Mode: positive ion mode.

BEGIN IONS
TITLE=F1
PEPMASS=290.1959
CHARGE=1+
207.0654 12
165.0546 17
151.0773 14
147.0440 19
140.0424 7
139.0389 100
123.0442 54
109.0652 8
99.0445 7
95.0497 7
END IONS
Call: Low-mass fragments fit 99.0445 C5H7O2+. No formula scored well. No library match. RT 1.6 min.

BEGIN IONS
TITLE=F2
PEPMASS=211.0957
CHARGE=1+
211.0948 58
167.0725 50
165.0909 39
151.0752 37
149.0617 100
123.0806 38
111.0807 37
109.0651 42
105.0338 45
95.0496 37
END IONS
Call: Neutral losses: CH2O2 to 165.0909, C2H4O2 to 151.0752. Low-mass fragments fit 111.0807 C7H11O+, 109.0651 C7H9O+, 95.0496 C6H7O+. No formula scored well. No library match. RT 1.3 min.

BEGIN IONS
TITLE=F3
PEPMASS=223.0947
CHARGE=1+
223.0941 100 C10H16NaO4+ precursor
205.0841 19 C10H14NaO3+ loss of H2O
165.0910 18 C10H13O2+ loss of H3NaO2
161.0959 14
151.0754 16 C9H11O2+ loss of CH5NaO2
123.0807 14
109.0651 14 C7H9O+ loss of C3H7NaO3
99.0445 21 C5H7O2+ loss of C5H9NaO2
95.0496 21 C6H7O+ loss of C4H9NaO3
89.0602 22 C4H9O2+ loss of C6H7NaO2
END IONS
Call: Ion C10H16NaO4+, likely [M+Na]+ of C10H16O4; structure open. A better scan would help confirm this. RT 1.7 min.

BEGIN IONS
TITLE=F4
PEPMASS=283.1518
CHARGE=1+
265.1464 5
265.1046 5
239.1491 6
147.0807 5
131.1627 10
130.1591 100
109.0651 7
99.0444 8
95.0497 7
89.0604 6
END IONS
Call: Low-mass fragments fit 130.1591 C8H20N+, 99.0444 C5H7O2+. No formula scored well. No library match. RT 1.4 min.

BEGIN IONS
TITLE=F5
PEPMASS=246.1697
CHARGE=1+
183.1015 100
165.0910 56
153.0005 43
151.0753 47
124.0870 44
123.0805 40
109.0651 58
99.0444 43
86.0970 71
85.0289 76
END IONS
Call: Ranked ion formulas (unconfirmed): C12H24NO4+ (score 0.85, explains 59%). If right, neutral C12H23NO4, [M+H]+. Assuming C12H24NO4+: fragments: 183.1015 C10H15O3+, 165.0910 C10H13O2+, 151.0753 C9H11O2+, 109.0651 C7H9O+, 99.0444 C5H7O2+, 86.0970 C5H12N+, 85.0289 C4H5O2+. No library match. RT 1.6 min.

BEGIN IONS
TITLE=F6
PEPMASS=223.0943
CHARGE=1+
223.0940 100 C10H16NaO4+ precursor
207.0996 3
205.0881 3
177.0908 6
149.0960 3
138.0566 4
123.0806 3
121.0650 3 C8H9O+ loss of C2H7NaO3
111.0807 5 C7H11O+ loss of C3H5NaO3
99.0444 3 C5H7O2+ loss of C5H9NaO2
END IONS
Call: Ion formula probably C10H16NaO4+. RT 1.5 min.

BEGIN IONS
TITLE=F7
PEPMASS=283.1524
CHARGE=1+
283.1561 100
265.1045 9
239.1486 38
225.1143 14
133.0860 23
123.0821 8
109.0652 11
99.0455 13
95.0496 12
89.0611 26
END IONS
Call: Low-mass fragments fit 109.0652 C7H9O+, 95.0496 C6H7O+. No formula scored well. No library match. RT 1.3 min.

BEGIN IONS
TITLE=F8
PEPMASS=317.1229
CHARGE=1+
317.1210 35 C14H21O8+ precursor
281.1014 24 C14H17O6+ loss of 2 H2O
263.0911 70 C14H15O5+ loss of 3 H2O
221.0807 22 C12H13O4+ loss of C2H8O4
197.0806 46 C10H13O4+ loss of C4H8O4
194.0572 23 C10H10O4+•
185.0807 48 C9H13O4+ loss of C5H8O4
170.0572 56 C8H10O4+•
102.0917 100
81.0340 25 C5H5O+
END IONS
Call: Composition C14H21O8+; not identified further. RT 1.8 min.

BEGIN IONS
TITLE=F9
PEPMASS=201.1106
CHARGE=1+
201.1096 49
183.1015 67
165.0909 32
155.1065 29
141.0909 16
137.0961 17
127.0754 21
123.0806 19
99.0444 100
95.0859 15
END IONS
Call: Neutral losses: H2O to 183.1015, 2 H2O to 165.0909, CH2O2 to 155.1065, CH2O2 + H2O to 137.0961. Low-mass fragments fit 155.1065 C9H15O2+, 141.0909 C8H13O2+, 137.0961 C9H13O+, 127.0754 C7H11O2+, 99.0444 C5H7O2+, 95.0859 C7H11+. No formula scored well. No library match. RT 1.6 min.

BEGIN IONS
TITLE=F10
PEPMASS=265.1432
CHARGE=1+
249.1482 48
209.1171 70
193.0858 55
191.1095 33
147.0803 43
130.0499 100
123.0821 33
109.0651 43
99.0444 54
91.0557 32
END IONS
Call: Low-mass fragments fit 109.0651 C7H9O+, 99.0444 C5H7O2+. No formula scored well. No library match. RT 1.7 min.

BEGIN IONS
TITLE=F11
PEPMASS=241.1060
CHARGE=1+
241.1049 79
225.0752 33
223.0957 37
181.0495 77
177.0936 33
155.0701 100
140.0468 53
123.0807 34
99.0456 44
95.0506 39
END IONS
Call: Neutral losses: H2O to 223.0957. Ranked ion formulas (unconfirmed): C12H17O5+ (score 0.76, explains 66%). If right, neutral C12H16O5, [M+H]+. Assuming C12H17O5+: fragment formulas: 225.0752 C11H13O5+, 223.0957 C12H15O4+, 181.0495 C9H9O4+, 155.0701 C8H11O3+. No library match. RT 1.3 min.

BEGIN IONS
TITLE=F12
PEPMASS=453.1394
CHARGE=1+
291.0861 13 C15H15O6+ loss of C6H10O5
165.0570 22
153.0553 4 C8H9O3+
147.0440 17 C9H7O2+
140.0442 10
139.0390 100 C7H7O3+
127.0407 7
123.0442 54 C7H7O2+
97.0289 6 C5H5O2+
85.0290 19 C4H5O2+
END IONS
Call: Tentatively Catechin 7-O-glucopyranoside, OCC1OC(Oc2cc(O)c3c(c2)OC(c2ccc(O)c(O)c2)C(O)C3)C(O)C(O)C1O or a related isomer (C21H24O11, [M+H]+). Likely class: Flavonoids. RT 1.4 min.
Candidates for C21H24O11 [M+H]+, with the chance of each: Catechin 7-O-glucopyranoside, OCC1OC(Oc2cc(O)c3c(c2)OC(c2ccc(O)c(O)c2)C(O)C3)C(O)C(O)C1O, p=0.50; Catechin-5-O-glucoside, OCC1OC(Oc2cc(O)cc3c2CC(O)C(c2ccc(O)c(O)c2)O3)C(O)C(O)C1O, p=0.17; Catechin 4'-O-glucopyranoside, OCC1OC(Oc2ccc(C3Oc4cc(O)cc(O)c4CC3O)cc2O)C(O)C(O)C1O, p=0.07; Catechin 3'-glucoside, OCC1OC(Oc2cc(C3Oc4cc(O)cc(O)c4CC3O)ccc2O)C(O)C(O)C1O, p=0.05; something else, p=0.21

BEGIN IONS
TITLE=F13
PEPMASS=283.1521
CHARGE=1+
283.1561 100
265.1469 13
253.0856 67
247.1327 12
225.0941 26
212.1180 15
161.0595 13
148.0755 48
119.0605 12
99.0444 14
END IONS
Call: Low-mass fragments fit 119.0605 C7H7N2+, 99.0444 C5H7O2+. No formula scored well. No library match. RT 1.8 min.

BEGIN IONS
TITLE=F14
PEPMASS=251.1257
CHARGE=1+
251.1251 100 C12H20NaO4+ precursor
223.0963 7
192.0778 9
191.0702 6
169.1222 9 C10H17O2+ loss of C2H3NaO2
151.1116 5 C10H15O+ loss of C2H5NaO3
133.1011 6
123.0805 5
99.0444 6 C5H7O2+ loss of C7H13NaO2
93.0703 8 C7H9+ loss of C5H11NaO4
END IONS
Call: Ion formula probably C12H20NaO4+. A better scan would help confirm this. RT 1.9 min.

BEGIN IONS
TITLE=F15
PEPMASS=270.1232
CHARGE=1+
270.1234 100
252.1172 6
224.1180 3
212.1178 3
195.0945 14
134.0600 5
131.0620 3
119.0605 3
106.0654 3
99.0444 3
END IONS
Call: Ion C15H16N3O2+, likely [M+H]+ of C15H15N3O2; structure open. RT 1.7 min.

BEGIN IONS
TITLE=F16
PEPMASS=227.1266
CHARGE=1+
183.1014 79 C10H15O3+ loss of C2H4O
167.0701 61 C9H11O3+ loss of C3H8O
165.0902 94 C10H13O2+ loss of C2H6O2
151.0743 100
149.0960 58
123.0806 62
109.0651 73 C7H9O+ loss of C5H10O3
100.1124 38
99.0444 62 C5H7O2+ loss of C7H12O2
95.0496 46 C6H7O+ loss of C6H12O3
END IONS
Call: Composition C12H19O4+; not identified further. Another ion of the same compound would help confirm this. RT 1.6 min.

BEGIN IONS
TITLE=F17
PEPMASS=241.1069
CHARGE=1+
241.1086 100 C12H17O5+ precursor
223.0957 69 C12H15O4+ loss of H2O
183.1014 55 C10H15O3+ loss of C2H2O2
181.0858 61 C10H13O3+ loss of C2H4O2
167.0698 57 C9H11O3+ loss of C3H6O2
165.0909 56 C10H13O2+ loss of C2H4O3
123.0806 64
109.0651 60 C7H9O+ loss of C5H8O4
99.0444 95 C5H7O2+ loss of C7H10O3
95.0496 65 C6H7O+ loss of C6H10O4
END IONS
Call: Ion formula probably C12H17O5+. This spectrum alone may not be enough to confirm it. RT 1.6 min.

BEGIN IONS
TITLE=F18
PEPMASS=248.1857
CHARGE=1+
231.0658 48
185.1176 32 C10H17O3+ loss of C2H9NO
167.1066 100 C10H15O2+ loss of C2H11NO2
149.0981 30
111.0808 53 C7H11O+ loss of C5H15NO3
109.0651 29 C7H9O+ loss of C5H17NO3
107.0860 31 C8H11+ loss of C4H15NO4
99.0445 32 C5H7O2+ loss of C7H19NO2
95.0506 29
85.0653 64 C5H9O+ loss of C7H17NO3
END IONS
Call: Ion formula probably C12H26NO4+. RT 1.5 min.

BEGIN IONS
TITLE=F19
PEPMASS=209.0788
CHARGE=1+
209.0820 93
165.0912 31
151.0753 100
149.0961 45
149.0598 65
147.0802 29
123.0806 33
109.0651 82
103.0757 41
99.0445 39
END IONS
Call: Low-mass fragments fit 109.0651 C7H9O+, 103.0757 C5H11O2+, 99.0445 C5H7O2+. Ranked ion formulas (unconfirmed): C9H14NaO4+ (score 0.08, explains 77%). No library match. RT 1.3 min.

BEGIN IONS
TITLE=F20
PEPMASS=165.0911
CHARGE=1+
165.0910 75 C10H13O2+ precursor
149.0233 100
147.0804 61 C10H11O+ loss of H2O
137.0961 23 C9H13O+ loss of CO
123.0806 56
119.0857 57 C9H11+ loss of CH2O2
109.0651 28 C7H9O+ loss of C3H4O
107.0858 21 C8H11+ loss of C2H2O2
105.0702 18 C8H9+ loss of C2H4O2
93.0703 19 C7H9+ loss of C3H4O2
END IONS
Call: Ion C10H13O2+, likely [M+H]+ of C10H12O2; structure open. RT 1.7 min.

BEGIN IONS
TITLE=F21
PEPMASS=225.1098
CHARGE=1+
225.1095 100 C10H18NaO4+ precursor
209.1381 39
207.0995 10 C10H16NaO3+ loss of H2O
149.0961 10
133.0859 19
109.0650 10 C7H9O+ loss of C3H9NaO3
103.0757 58 C5H11O2+ loss of C5H7NaO2
100.1124 11
95.0495 11 C6H7O+ loss of C4H11NaO3
89.0602 29 C4H9O2+ loss of C6H9NaO2
END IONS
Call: Ion C10H18NaO4+, likely [M+Na]+ of C10H18O4; structure open. RT 1.4 min.

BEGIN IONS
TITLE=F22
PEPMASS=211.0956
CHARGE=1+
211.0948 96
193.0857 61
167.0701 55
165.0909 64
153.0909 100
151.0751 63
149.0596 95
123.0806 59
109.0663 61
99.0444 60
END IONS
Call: Neutral losses: H2O to 193.0857, CH2O2 to 165.0909, C2H4O2 to 151.0751. Ranked ion formulas (unconfirmed): C11H15O4+ (score 0.85, explains 86%). If right, neutral C11H14O4, [M+H]+. Assuming C11H15O4+: fragments: 193.0857 C11H13O3+, 167.0701 C9H11O3+, 165.0909 C10H13O2+, 153.0909 C9H13O2+, 151.0751 C9H11O2+, 149.0596 C9H9O2+, 99.0444 C5H7O2+. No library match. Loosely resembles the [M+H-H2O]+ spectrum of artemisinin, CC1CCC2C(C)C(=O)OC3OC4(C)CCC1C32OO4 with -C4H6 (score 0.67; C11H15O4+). RT 1.5 min.

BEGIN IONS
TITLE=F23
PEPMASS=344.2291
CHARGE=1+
299.0954 18
263.1537 17
230.1059 8
175.0963 43 C8H15O4+ loss of C6H19NO4
163.0771 20
143.0834 17
115.0878 8
99.0452 8
95.0501 8 C6H7O+
87.0446 100 C4H7O2+
END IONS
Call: [M+NH4]+ of C14H30O8; best candidate, uncertain: heptaethylene glycol, OCCOCCOCCOCCOCCOCCOCCO. A better scan would help confirm this. RT 1.3 min.
Candidates for C14H30O8 [M+NH4]+, with the chance of each: heptaethylene glycol, OCCOCCOCCOCCOCCOCCOCCO, p=0.67; something else, p=0.33

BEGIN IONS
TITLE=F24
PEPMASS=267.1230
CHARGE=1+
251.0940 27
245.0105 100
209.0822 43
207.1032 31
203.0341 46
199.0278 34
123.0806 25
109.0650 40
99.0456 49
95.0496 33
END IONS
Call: Neutral losses: C2H4O2 to 207.1032. Low-mass fragments fit 109.0650 C7H9O+, 95.0496 C6H7O+. No formula scored well. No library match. RT 1.4 min.

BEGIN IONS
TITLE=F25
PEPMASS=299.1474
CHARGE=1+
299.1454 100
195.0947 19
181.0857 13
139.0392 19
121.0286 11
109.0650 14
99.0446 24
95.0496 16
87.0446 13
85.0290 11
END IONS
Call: Low-mass fragments fit 139.0392 C7H7O3+, 109.0650 C7H9O+, 99.0446 C5H7O2+, 95.0496 C6H7O+, 87.0446 C4H7O2+, 85.0290 C4H5O2+. No formula scored well. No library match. RT 1.5 min.

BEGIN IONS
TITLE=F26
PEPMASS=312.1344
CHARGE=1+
312.1337 100 C17H18N3O3+ precursor
297.1541 3
169.0494 4
151.0389 43 C8H7O3+ loss of C9H11N3
130.0652 4 C9H8N+ loss of C8H10N2O3
119.0606 7 C7H7N2+ loss of C10H11NO3
103.0393 8 C4H7O3+
99.0445 3 C5H7O2+
89.0602 6
85.0290 5 C4H5O2+
END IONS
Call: Ion C17H18N3O3+, likely [M+H]+ of C17H17N3O3; structure open. RT 1.6 min.

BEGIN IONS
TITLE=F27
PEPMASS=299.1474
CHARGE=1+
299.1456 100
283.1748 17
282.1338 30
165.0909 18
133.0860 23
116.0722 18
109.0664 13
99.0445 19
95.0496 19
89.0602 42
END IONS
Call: Low-mass fragments fit 99.0445 C5H7O2+, 95.0496 C6H7O+, 89.0602 C4H9O2+. Commonly read as 89.0602 (polyethylene glycol unit), though other structures fit. No formula scored well. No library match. RT 1.7 min.

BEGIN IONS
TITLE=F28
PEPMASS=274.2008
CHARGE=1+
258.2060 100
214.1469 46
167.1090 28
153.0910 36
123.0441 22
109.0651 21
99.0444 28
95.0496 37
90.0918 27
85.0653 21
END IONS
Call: Ion formula probably C14H28NO4+. A better scan would help confirm this. RT 1.8 min.

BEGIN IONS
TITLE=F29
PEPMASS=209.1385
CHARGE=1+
209.1379 9 C9H21O5+ precursor
153.0910 9
151.0753 13
149.0961 7
149.0597 10
133.0860 19
109.0651 14 C7H9O+ loss of C2H12O4
104.0790 7
103.0757 100 C5H11O2+ loss of C4H10O3
89.0602 62 C4H9O2+ loss of C5H12O3
END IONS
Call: [M+H]+ of C9H20O5; best candidate, uncertain: COCCOCCOCCOCCO. RT 1.4 min.
Candidates for C9H20O5 [M+H]+, with the chance of each: COCCOCCOCCOCCO, p=0.54; something else, p=0.46

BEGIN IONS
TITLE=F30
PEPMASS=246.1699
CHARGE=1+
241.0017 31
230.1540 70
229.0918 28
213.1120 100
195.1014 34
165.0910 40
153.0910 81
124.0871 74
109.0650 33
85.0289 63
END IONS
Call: Ion C12H24NO4+, likely [M+NH4]+ of C12H20O4; structure open. RT 1.7 min.

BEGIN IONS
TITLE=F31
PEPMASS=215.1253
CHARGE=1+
215.1252 100 C9H20NaO4+ precursor
199.0963 7
153.0908 5
139.0753 4
135.0804 4
111.0807 6 C7H11O+ loss of C2H9NaO3
107.0858 4 C8H11+ loss of CH9NaO4
99.0444 13 C5H7O2+ loss of C4H13NaO2
97.0652 4 C6H9O+ loss of C3H11NaO3
95.0496 4 C6H7O+ loss of C3H13NaO3
END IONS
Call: Ion formula probably C9H20NaO4+. Another ion of the same compound would help confirm this. RT 1.8 min.

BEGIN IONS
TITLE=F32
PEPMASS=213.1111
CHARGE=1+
213.1100 46 C11H17O4+ precursor
195.1015 86 C11H15O3+ loss of H2O
177.0909 33 C11H13O2+ loss of 2 H2O
169.0858 100 C9H13O3+ loss of C2H4O
153.0909 39 C9H13O2+ loss of C2H4O2
151.0753 63 C9H11O2+ loss of C2H6O2
149.0961 33
109.0651 38 C7H9O+ loss of C4H8O3
107.0858 41 C8H11+ loss of C3H6O4
95.0495 23 C6H7O+ loss of C5H10O3
END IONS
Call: Ion formula probably C11H17O4+. A better scan would help confirm this. RT 1.4 min.

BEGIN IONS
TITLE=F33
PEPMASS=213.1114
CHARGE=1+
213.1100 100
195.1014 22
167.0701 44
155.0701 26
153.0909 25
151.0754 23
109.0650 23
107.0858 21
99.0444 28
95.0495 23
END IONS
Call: Neutral losses: H2O to 195.1014, C2H6O to 167.0701, C2H4O2 to 153.0909. Ranked ion formulas (unconfirmed): C11H17O4+ (score 0.88, explains 92%). If right, neutral C11H16O4, [M+H]+. Assuming C11H17O4+: fragments: 195.1014 C11H15O3+, 167.0701 C9H11O3+, 155.0701 C8H11O3+, 153.0909 C9H13O2+, 151.0754 C9H11O2+, 109.0650 C7H9O+, 107.0858 C8H11+, 99.0444 C5H7O2+, 95.0495 C6H7O+. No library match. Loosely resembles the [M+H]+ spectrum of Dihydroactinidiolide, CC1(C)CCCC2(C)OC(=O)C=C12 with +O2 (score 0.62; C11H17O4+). RT 1.6 min.

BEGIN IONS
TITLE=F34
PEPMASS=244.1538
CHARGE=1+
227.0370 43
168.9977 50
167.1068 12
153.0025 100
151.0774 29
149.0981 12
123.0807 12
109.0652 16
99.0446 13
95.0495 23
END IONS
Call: Ion formula probably C12H22NO4+. Much of the strong signal is not assigned to this ion. RT 1.5 min.

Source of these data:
Study organism: Bike
Mass spectrometer: Q Exactive
Preparation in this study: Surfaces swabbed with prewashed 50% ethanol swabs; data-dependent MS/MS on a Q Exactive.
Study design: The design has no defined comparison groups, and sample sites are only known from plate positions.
Extract: 50% ethanol swab
Material: swab of bike, helmet or lock surface
Setting: bike and helmet surfaces
Study: Wide MS Course Human Habitat Group 1
